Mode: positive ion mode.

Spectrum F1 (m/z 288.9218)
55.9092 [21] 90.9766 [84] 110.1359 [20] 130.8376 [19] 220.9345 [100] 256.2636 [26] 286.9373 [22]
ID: Likely inorganic or metal-containing ion. Elutes at 4.4 min. Energy setting: 23.

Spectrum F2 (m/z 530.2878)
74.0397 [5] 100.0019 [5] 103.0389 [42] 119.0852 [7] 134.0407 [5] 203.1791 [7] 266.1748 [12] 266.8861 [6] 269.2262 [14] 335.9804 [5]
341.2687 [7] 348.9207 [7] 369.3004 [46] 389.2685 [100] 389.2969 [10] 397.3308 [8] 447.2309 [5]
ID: Ion formula probably C26H45NO8P+. The spectrum may be mixed. Elutes at 4.4 min. Energy setting: 23.
Peak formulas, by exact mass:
- 103.0389 C4H7O3+
- 119.0852 C9H11+
- 203.1791 C15H23+
- 266.1748 C15H24NO3+
- 269.2262 C20H29+
- 341.2687 C20H37O4+ (loss of C6H8NO4P)
- 369.3004 C22H41O4+ (loss of C4H4NO4P)
- 389.2685 C24H37O4+ (loss of C2H8NO4P)
- 397.3308 C24H45O4+ (loss of C2NO4P)

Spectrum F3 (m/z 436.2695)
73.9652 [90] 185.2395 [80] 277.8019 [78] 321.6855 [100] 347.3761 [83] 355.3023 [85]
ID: Ion formula probably C24H38NO6+. A better scan would help confirm this. Much of the strong signal is not assigned to this ion. Elutes at 4.3 min. Energy setting: 23.

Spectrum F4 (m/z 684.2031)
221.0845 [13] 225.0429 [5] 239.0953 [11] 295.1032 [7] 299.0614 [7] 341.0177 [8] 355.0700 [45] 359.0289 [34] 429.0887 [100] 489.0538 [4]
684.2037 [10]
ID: Likely siloxane background ion. Elutes at 4.5 min. Energy setting: 23.

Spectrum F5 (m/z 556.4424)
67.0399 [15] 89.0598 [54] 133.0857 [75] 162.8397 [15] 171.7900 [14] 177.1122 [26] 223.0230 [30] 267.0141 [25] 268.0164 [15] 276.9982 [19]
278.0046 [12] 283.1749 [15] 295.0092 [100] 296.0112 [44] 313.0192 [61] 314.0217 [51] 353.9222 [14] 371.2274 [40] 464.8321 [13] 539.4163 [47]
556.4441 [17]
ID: The ion is C28H62NO9+. The spectrum may be mixed. Elutes at 4.4 min. Energy setting: 23.

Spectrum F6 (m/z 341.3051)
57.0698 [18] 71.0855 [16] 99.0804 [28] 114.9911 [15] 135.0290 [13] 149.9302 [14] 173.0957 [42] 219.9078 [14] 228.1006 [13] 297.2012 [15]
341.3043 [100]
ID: Ion formula probably C21H41O3+. Possibly formed in the source. Elutes at 4.4 min. Energy setting: 23.

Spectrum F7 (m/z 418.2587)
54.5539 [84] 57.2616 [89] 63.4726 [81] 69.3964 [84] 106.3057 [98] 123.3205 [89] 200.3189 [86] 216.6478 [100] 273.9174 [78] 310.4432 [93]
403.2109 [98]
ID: Ion formula probably C24H36NO5+. A better scan would help confirm this. Much of the strong signal is not assigned to this ion. Elutes at 4.5 min. Energy setting: 23.

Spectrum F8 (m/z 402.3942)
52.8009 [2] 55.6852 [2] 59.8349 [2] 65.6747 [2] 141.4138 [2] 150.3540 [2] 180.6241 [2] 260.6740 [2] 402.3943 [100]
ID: Ion formula probably C24H52NO3+. A better scan would help confirm this. Elutes at 4.5 min. Energy setting: 23.

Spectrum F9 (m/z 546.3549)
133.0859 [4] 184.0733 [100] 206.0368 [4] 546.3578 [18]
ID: A weak lead: LPC 20:3, C28H52NO7P, [M+H]+. Elutes at 4.5 min. Energy setting: 23.
Peak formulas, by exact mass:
- 184.0733 C5H15NO4P+
- 546.3578 C28H53NO7P+ (precursor)

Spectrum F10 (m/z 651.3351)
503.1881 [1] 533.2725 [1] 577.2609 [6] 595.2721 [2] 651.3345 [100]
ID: Ion formula probably C32H52NaO12+. Elutes at 4.4 min. Energy setting: 23.
Peak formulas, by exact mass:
- 533.2725 C27H42NaO9+ (loss of C5H10O3)
- 577.2609 C28H42NaO11+ (loss of C4H10O)
- 595.2721 C28H44NaO12+ (loss of C4H8)
- 651.3345 C32H52NaO12+ (precursor)

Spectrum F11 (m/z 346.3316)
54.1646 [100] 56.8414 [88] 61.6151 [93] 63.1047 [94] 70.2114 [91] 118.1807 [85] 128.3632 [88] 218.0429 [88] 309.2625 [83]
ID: Ion formula probably C20H44NO3+. A better scan would help confirm this. Much of the strong signal is not assigned to this ion. Elutes at 4.3 min. Energy setting: 23.

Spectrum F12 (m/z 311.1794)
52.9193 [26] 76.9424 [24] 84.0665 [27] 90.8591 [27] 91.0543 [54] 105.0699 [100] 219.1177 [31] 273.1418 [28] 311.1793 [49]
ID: Formula: undetermined. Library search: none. Elutes at 4.5 min. Energy setting: 23.

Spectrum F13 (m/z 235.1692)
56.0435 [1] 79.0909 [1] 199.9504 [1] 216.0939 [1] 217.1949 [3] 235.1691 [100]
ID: Ion formula probably C15H23O2+. Elutes at 4.4 min. Energy setting: 23.

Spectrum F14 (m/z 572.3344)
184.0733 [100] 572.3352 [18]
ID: Ion formula probably C29H51NO8P+. A better scan would help confirm this. Elutes at 4.4 min. Energy setting: 23.
Peak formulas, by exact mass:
- 184.0733 C5H15NO4P+
- 572.3352 C29H51NO8P+ (precursor)

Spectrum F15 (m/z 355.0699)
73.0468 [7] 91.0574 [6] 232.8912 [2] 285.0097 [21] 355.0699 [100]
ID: Likely siloxane background ion. Elutes at 4.4 min. Energy setting: 23.

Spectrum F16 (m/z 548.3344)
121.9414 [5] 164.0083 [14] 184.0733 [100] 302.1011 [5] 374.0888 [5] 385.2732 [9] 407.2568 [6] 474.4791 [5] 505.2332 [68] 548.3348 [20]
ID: Ion formula probably C27H51NO8P+. A better scan would help confirm this. The spectrum may be mixed. Elutes at 4.3 min. Energy setting: 23.
Peak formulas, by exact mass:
- 184.0733 C5H15NO4P+
- 385.2732 C25H37O3+ (loss of C2H14NO5P)
- 548.3348 C27H51NO8P+ (precursor)

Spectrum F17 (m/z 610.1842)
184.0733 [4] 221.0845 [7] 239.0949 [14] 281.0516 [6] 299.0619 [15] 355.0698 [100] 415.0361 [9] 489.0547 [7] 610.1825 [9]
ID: Likely siloxane background ion. Elutes at 4.4 min. Energy setting: 23.

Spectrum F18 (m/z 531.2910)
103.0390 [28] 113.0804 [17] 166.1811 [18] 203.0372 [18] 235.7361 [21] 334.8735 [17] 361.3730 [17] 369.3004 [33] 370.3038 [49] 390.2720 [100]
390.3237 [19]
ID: Ion formula probably C26H45NO8P+. The selected precursor is its M+1 isotope peak. The spectrum may be mixed. Elutes at 4.4 min. Energy setting: 23.

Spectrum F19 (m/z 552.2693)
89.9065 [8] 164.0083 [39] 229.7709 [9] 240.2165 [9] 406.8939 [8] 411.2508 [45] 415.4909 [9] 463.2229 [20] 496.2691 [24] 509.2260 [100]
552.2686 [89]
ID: Ion formula probably C26H44NNaO8P+. Elutes at 4.5 min. Energy setting: 23.
Peak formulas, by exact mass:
- 164.0083 C2H8NNaO4P+
- 509.2260 C24H39NaO8P+ (loss of C2H5N)
- 552.2686 C26H44NNaO8P+ (precursor)

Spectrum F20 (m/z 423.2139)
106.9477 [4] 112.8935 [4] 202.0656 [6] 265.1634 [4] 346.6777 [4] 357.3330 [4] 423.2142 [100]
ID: Ion formula probably C24H32NaO5+. Another ion of the same compound would help confirm this. Elutes at 4.4 min. Energy setting: 23.

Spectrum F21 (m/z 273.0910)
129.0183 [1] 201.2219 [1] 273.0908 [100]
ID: Ion formula probably C19H13O2+. A better scan would help confirm this. Elutes at 4.4 min. Energy setting: 23.

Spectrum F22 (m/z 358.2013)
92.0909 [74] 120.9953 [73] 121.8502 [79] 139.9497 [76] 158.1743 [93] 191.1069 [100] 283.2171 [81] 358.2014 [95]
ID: Ion formula probably C21H28NO4+. The spectrum may be mixed. Elutes at 4.5 min. Energy setting: 23.

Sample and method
Sample origin: Homo sapiens
Acquired on: Thermo Orbitrap Exploris 240
Treatment: HCMV infection (TB40/E-GFP)
Time: 72 hours post infection
Material: cultured fibroblast cells
Strain: HFF-hTERT fibroblasts
This injection: sample source: Primary human fibroblast cells (HFF)
Project: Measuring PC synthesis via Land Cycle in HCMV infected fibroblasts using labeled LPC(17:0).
